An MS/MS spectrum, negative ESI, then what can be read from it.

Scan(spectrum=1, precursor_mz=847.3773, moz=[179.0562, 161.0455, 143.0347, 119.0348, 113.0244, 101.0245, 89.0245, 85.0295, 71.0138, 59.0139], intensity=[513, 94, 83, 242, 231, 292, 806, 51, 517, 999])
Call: By mass alone: 161.0455 C6H9O5-, 119.0348 C4H7O4-, 113.0244 C5H5O3-, 101.0245 C4H5O3-, 89.0245 C3H5O3-, 85.0295 C4H5O2-, 71.0138 C3H3O2-, 59.0139 C2H3O2-. Often a marker: 113.0244 (hexuronic acid or hexose fragment), 89.0245 (lactate); isomers are possible. Collision energy 27.5.

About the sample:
Study organism: Taxus wallichiana var. chinensis
Acquired on: Q Exactive
Study: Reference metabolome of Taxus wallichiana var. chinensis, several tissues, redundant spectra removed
